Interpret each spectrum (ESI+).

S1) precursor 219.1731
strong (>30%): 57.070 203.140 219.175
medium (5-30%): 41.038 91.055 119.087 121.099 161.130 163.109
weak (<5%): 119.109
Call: Ion formula C15H23O+; adduct and structure open. This scan alone may not settle the call. Eluted at 6298 s.

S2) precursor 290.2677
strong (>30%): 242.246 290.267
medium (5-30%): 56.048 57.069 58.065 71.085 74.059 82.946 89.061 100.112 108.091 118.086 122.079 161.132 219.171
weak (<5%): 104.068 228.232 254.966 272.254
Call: Ion formula C16H36NO3+; adduct and structure open. This scan alone may not settle the call. Eluted at 6294 s.

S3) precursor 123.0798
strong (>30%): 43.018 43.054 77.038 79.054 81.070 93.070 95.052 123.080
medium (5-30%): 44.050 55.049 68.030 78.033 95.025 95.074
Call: Ion C8H11O+, likely [M+H]+ of C8H10O; structure open. Confidence 0.86. Eluted at 6255 s.
Assigned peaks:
  123.080 C8H11O+ (precursor)
  93.070 C7H9+ loss of CH2O
  81.070 C6H9+ loss of C2H2O
  79.054 C6H7+ loss of C2H4O
  77.038 C6H5+ loss of C2H6O
  43.054 C3H7+ loss of C5H4O
  43.018 C2H3O+ loss of C6H8
Ranked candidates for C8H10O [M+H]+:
  bicyclo[4.2.0]oct-2-en-7-one, O=C1CC2C=CCCC12 16%
  bicyclo[2.2.2]oct-1(6)-en-2-one, O=C1CC2CC=C1CC2 7%
  2-(5-methylcyclopenten-1-yl)ethenone, CC1CCC=C1C=C=O 6%
  bicyclo[3.1.1]hept-3-ene-2-carbaldehyde, O=CC1C=CC2CC1C2 4%
  not listed 67%

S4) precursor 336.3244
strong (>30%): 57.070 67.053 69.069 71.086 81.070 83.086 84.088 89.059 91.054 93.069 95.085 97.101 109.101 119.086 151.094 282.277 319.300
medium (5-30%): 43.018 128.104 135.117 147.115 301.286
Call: Ion formula probably C22H42NO+. Confidence 0.73. Eluted at 6288 s.
Assigned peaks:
  319.300 C22H39O+ loss of NH3
  282.277 C18H36NO+ loss of C4H6
  135.117 C10H15+
  119.086 C9H11+
  109.101 C8H13+
  97.101 C7H13+
  95.085 C7H11+
  93.069 C7H9+
  91.054 C7H7+
  83.086 C6H11+
  81.070 C6H9+
  71.086 C5H11+
  69.069 C5H9+
  67.053 C5H7+
  57.070 C4H9+
  43.018 C2H3O+

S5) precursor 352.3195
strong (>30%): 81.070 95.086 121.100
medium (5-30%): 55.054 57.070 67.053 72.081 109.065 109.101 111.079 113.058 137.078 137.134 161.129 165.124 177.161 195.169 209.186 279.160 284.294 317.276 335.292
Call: Ion formula probably C22H42NO2+. Confidence 0.86. Eluted at 6321 s.
Assigned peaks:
  335.292 C22H39O2+ loss of NH3
  284.294 C18H38NO+ loss of C4H4O
  121.100 C9H13+
  109.101 C8H13+
  109.065 C7H9O+
  95.086 C7H11+
  81.070 C6H9+
  72.081 C4H10N+
  57.070 C4H9+
  55.054 C4H7+

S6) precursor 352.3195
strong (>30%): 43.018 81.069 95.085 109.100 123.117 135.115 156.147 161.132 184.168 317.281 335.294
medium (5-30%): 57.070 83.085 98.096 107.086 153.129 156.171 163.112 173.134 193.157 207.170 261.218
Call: Ion formula probably C22H42NO2+. Confidence 0.83. Eluted at 6284 s.
Assigned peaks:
  335.294 C22H39O2+ loss of NH3
  193.157 C13H21O+
  184.168 C11H22NO+
  163.112 C11H15O+
  161.132 C12H17+
  123.117 C9H15+
  107.086 C8H11+
  98.096 C6H12N+
  95.085 C7H11+
  83.085 C6H11+
  81.069 C6H9+
  57.070 C4H9+
  43.018 C2H3O+

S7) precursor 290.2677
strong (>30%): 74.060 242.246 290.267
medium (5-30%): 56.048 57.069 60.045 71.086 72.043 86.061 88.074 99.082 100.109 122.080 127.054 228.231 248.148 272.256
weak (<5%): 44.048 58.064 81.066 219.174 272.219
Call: Tentatively N,N-bis(2-hydroxyethyl)dodecan-1-amine oxide, CCCCCCCCCCCC[N+]([O-])(CCO)CCO or a related isomer (C16H35NO3, [M+H]+). Confidence 0.50. Eluted at 6261 s.
Assigned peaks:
  290.267 C16H36NO3+ (precursor)
  272.256 C16H34NO2+ loss of H2O
  242.246 C15H32NO+ loss of CH4O2
  228.231 C14H30NO+ loss of C2H6O2
  86.061 C4H8NO+
  74.060 C3H8NO+
  71.086 C5H11+
  60.045 C2H6NO+
  58.064 C3H8N+
  57.069 C4H9+
Ranked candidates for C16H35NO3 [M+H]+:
  N,N-bis(2-hydroxyethyl)dodecan-1-amine oxide, CCCCCCCCCCCC[N+]([O-])(CCO)CCO 29%
  not listed 71%

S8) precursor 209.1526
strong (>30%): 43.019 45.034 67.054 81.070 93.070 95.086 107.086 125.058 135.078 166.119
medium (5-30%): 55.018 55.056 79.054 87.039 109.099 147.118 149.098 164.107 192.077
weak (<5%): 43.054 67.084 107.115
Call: Ion C13H21O2+, likely [M+H]+ of C13H20O2; structure open. Confidence 0.79. Eluted at 6288 s.
Assigned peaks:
  147.118 C11H15+ loss of C2H6O2
  107.086 C8H11+
  95.086 C7H11+
  93.070 C7H9+
  81.070 C6H9+
  79.054 C6H7+
  67.054 C5H7+
  55.018 C3H3O+
  45.034 C2H5O+
  43.054 C3H7+
  43.019 C2H3O+

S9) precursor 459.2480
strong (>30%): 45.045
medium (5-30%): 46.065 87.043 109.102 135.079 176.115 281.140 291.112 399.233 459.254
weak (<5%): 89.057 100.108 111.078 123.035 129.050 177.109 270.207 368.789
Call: Fragments with one fitting formula: 109.102 C8H13+, 46.065 C2H8N+. No confident formula. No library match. Eluted at 6317 s.

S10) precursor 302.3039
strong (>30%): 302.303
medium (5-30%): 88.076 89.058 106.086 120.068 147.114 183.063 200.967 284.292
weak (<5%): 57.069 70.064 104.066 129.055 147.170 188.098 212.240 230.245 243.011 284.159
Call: Ion C18H40NO2+, likely [M+H]+ of C18H39NO2; structure open. Eluted at 6251 s.

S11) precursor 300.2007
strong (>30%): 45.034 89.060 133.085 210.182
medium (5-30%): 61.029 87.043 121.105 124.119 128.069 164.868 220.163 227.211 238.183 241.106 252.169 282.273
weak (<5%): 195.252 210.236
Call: [M+NH4]+ of C12H26O7, probably Hexaethylene glycol, OCCOCCOCCOCCOCCOCCO. Confidence 0.85. Eluted at 6311 s.
Assigned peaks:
  133.085 C6H13O3+
  89.060 C4H9O2+
  87.043 C4H7O2+
  61.029 C2H5O2+
  45.034 C2H5O+
Ranked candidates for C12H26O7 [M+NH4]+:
  Hexaethylene glycol, OCCOCCOCCOCCOCCOCCO 85%
  not listed 15%

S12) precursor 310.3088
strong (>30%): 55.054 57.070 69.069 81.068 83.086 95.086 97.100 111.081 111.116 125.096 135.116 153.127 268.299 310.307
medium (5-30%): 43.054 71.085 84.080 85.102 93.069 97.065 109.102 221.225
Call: A weak lead: FA 20:1 amide, C20H39NO, [M+H]+. Confidence 0.57. Eluted at 6266 s.
Assigned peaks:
  310.307 C20H40NO+ (precursor)
  268.299 C18H38N+ loss of C2H2O
  221.225 C16H29+ loss of C4H11NO
  153.127 C10H17O+
  135.116 C10H15+
  125.096 C8H13O+
  111.116 C8H15+
  111.081 C7H11O+
  109.102 C8H13+
  97.100 C7H13+
  97.065 C6H9O+
  95.086 C7H11+
  93.069 C7H9+
  85.102 C6H13+
  84.080 C5H10N+
  83.086 C6H11+
  71.085 C5H11+
  69.069 C5H9+
  57.070 C4H9+
  55.054 C4H7+
  43.054 C3H7+

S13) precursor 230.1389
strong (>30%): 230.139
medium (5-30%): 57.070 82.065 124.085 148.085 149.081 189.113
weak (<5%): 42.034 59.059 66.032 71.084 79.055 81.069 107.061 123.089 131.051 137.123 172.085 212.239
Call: Ion formula C12H16N5+; adduct and structure open. This scan alone may not settle the call. Confidence 0.98. Eluted at 6303 s.
Assigned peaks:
  230.139 C12H16N5+ (precursor)
  189.113 C10H13N4+ loss of C2H3N
  149.081 C7H9N4+ loss of C5H7N
  107.061 C6H7N2+
  82.065 C5H8N+
  81.069 C6H9+
  79.055 C6H7+
  57.070 C4H9+
  42.034 C2H4N+

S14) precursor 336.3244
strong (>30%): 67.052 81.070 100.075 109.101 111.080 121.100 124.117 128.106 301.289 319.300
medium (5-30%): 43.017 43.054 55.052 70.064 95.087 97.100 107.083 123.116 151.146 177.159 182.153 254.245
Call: A weak lead: FA 22:2 amide, C22H41NO, [M+H]+. Confidence 0.58. Eluted at 6255 s.
Assigned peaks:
  319.300 C22H39O+ loss of NH3
  301.289 C22H37+ loss of H2O + NH3
  182.153 C11H20NO+
  123.116 C9H15+
  121.100 C9H13+
  111.080 C7H11O+
  109.101 C8H13+
  100.075 C5H10NO+
  97.100 C7H13+
  81.070 C6H9+
  70.064 C4H8N+
  43.054 C3H7+
  43.017 C2H3O+

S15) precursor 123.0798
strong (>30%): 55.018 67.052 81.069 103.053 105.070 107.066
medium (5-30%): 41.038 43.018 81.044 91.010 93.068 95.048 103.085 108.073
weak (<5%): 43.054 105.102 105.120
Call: Ion C8H11O+, likely [M+H]+ of C8H10O; structure open. Confidence 0.82. Eluted at 6292 s.
Assigned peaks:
  105.070 C8H9+ loss of H2O
  95.048 C6H7O+ loss of C2H4
  81.069 C6H9+ loss of C2H2O
  55.018 C3H3O+ loss of C5H8
  43.018 C2H3O+ loss of C6H8
  41.038 C3H5+ loss of C5H6O
Ranked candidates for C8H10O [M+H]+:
  cyclohepta-1,3,6-trien-1-ylmethanol, OCC1=CC=CCC=C1 5%
  2,3-dimethylidene-7-oxabicyclo[2.2.1]heptane, C=C1C(=C)C2CCC1O2 4%
  9-oxabicyclo[4.2.1]nona-2,4-diene, C1=CC2CCC(C=C1)O2 3%
  not listed 88%

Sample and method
Species: Homo sapiens
Instrument: 6545 Q-TOF LC/MS
Study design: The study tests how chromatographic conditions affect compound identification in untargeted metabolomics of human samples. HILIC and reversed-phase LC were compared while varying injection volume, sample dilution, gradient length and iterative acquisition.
Dose: 12 uL injection
Project: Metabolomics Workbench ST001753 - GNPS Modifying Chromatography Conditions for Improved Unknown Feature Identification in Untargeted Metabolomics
